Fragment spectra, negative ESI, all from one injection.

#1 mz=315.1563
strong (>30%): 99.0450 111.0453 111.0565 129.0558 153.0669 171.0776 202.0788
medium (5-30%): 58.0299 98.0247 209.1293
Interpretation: Ion C14H23N2O6-, likely [M-H]- of C14H24N2O6; structure open. Confidence 0.98.
Assigned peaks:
209.1293 = C11H17N2O2- (loss of C3H6O4)
171.0776 = C7H11N2O3- (loss of C7H12O3)
153.0669 = C7H9N2O2- (loss of C7H14O4)
129.0558 = C6H9O3- (loss of C8H14N2O3)
111.0565 = C5H7N2O-
111.0453 = C6H7O2-
99.0450 = C5H7O2-
98.0247 = C4H4NO2-
58.0299 = C2H4NO-
Ranked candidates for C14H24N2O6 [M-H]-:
COC(=O)C(CCCN(O)C(=O)C=C(C)CCO)NC(C)=O (in silico), p=0.10
not listed, p=0.90

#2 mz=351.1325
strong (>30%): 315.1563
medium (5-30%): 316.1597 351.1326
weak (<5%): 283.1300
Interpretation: Best ion formula, uncertain: C14H24ClN2O6-. Confidence 0.57.
Assigned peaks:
351.1326 = C14H24ClN2O6- (precursor)
315.1563 = C14H23N2O6- (loss of HCl)
283.1300 = C13H19N2O5- (loss of CH5ClO)

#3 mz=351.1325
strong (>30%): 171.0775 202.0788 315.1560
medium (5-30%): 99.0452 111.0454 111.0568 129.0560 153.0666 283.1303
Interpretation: Best ion formula, uncertain: C14H24ClN2O6-. Confidence 0.57.
Assigned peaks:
315.1560 = C14H23N2O6- (loss of HCl)
283.1303 = C13H19N2O5- (loss of CH5ClO)
171.0775 = C7H11N2O3- (loss of C7H13ClO3)
153.0666 = C7H9N2O2- (loss of C7H15ClO4)
129.0560 = C6H9O3-
111.0568 = C5H7N2O-
111.0454 = C6H7O2-
99.0452 = C5H7O2-

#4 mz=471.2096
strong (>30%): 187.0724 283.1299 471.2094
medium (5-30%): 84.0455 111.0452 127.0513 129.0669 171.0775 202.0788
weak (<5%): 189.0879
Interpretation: Formula candidates: C20H31N4O9-, score 0.57. If right, neutral C20H32N4O9, [M-H]-. Assuming C20H31N4O9-: fragments: 283.1299 C13H19N2O5-, 189.0879 C7H13N2O4-, 187.0724 C7H11N2O4-, 171.0775 C7H11N2O3-, 129.0669 C5H9N2O2-, 127.0513 C5H7N2O2-, 111.0452 C6H7O2-, 84.0455 C4H6NO-.

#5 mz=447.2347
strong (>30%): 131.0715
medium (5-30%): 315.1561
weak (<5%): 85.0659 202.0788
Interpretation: Formula candidates: C20H35N2O9-, score 0.83. If right, neutral C20H36N2O9, [M-H]-. Assuming C20H35N2O9-: main product ions: 315.1561 C14H23N2O6-, 131.0715 C6H11O3-.

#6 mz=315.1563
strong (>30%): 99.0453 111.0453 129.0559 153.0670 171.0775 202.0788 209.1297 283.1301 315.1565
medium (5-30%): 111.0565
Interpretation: Composition C14H23N2O6-; not identified further. Class: Carboxylic acids and derivatives. Confidence 0.98.
Assigned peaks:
315.1565 = C14H23N2O6- (precursor)
283.1301 = C13H19N2O5- (loss of CH4O)
209.1297 = C11H17N2O2- (loss of C3H6O4)
171.0775 = C7H11N2O3- (loss of C7H12O3)
153.0670 = C7H9N2O2- (loss of C7H14O4)
129.0559 = C6H9O3- (loss of C8H14N2O3)
111.0565 = C5H7N2O-
111.0453 = C6H7O2-
99.0453 = C5H7O2-

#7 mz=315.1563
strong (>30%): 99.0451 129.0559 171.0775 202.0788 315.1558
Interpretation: Ion C14H23N2O6-, likely [M-H]- of C14H24N2O6; structure open. Class: Carboxylic acids and derivatives. A better scan would help confirm this. Confidence 0.91.
Assigned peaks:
315.1558 = C14H23N2O6- (precursor)
171.0775 = C7H11N2O3- (loss of C7H12O3)
129.0559 = C6H9O3- (loss of C8H14N2O3)
99.0451 = C5H7O2-

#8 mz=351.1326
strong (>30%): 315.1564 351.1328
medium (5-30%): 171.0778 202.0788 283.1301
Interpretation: Best ion formula, uncertain: C14H24ClN2O6-. Confidence 0.57.
Assigned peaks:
351.1328 = C14H24ClN2O6- (precursor)
315.1564 = C14H23N2O6- (loss of HCl)
283.1301 = C13H19N2O5- (loss of CH5ClO)
171.0778 = C7H11N2O3- (loss of C7H13ClO3)

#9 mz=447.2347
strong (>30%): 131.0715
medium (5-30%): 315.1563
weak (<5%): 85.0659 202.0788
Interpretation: Formula candidates: C20H35N2O9-, score 0.82. If right, neutral C20H36N2O9, [M-H]-. Assuming C20H35N2O9-: fragment formulas: 315.1563 C14H23N2O6-, 131.0715 C6H11O3-.

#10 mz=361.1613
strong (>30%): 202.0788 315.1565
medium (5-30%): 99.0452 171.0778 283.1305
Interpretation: Best ion formula, uncertain: C15H25N2O8-. Confidence 0.89.
Assigned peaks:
315.1565 = C14H23N2O6- (loss of CH2O2)
283.1305 = C13H19N2O5- (loss of C2H6O3)
171.0778 = C7H11N2O3- (loss of C8H14O5)
99.0452 = C5H7O2-

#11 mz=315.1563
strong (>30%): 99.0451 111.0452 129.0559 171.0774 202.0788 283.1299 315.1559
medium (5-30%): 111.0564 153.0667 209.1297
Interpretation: Composition C14H23N2O6-; not identified further. Class: Carboxylic acids and derivatives. Confidence 0.98.
Assigned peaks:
315.1559 = C14H23N2O6- (precursor)
283.1299 = C13H19N2O5- (loss of CH4O)
209.1297 = C11H17N2O2- (loss of C3H6O4)
171.0774 = C7H11N2O3- (loss of C7H12O3)
153.0667 = C7H9N2O2- (loss of C7H14O4)
129.0559 = C6H9O3- (loss of C8H14N2O3)
111.0564 = C5H7N2O-
111.0452 = C6H7O2-
99.0451 = C5H7O2-

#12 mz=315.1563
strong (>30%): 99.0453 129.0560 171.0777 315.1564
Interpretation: Ion C14H23N2O6-, likely [M-H]- of C14H24N2O6; structure open. Class: Carboxylic acids and derivatives. A better scan would help confirm this. Confidence 0.91.
Assigned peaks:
315.1564 = C14H23N2O6- (precursor)
171.0777 = C7H11N2O3- (loss of C7H12O3)
129.0560 = C6H9O3- (loss of C8H14N2O3)
99.0453 = C5H7O2-

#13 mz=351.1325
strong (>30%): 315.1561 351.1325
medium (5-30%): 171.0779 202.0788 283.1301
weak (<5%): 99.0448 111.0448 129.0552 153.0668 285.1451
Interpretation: Best ion formula, uncertain: C14H24ClN2O6-. Confidence 0.57.
Assigned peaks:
351.1325 = C14H24ClN2O6- (precursor)
315.1561 = C14H23N2O6- (loss of HCl)
283.1301 = C13H19N2O5- (loss of CH5ClO)
171.0779 = C7H11N2O3- (loss of C7H13ClO3)
153.0668 = C7H9N2O2- (loss of C7H15ClO4)
129.0552 = C6H9O3-

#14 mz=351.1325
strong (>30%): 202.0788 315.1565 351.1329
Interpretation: Best ion formula, uncertain: C14H24ClN2O6-. Confidence 0.57.
Assigned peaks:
351.1329 = C14H24ClN2O6- (precursor)
315.1565 = C14H23N2O6- (loss of HCl)

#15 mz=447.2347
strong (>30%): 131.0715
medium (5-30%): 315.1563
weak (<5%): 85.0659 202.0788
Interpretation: Formula candidates: C20H35N2O9-, score 0.82. If right, neutral C20H36N2O9, [M-H]-. Assuming C20H35N2O9-: assigned ions: 315.1563 C14H23N2O6-, 131.0715 C6H11O3-, 85.0659 C5H9O-.
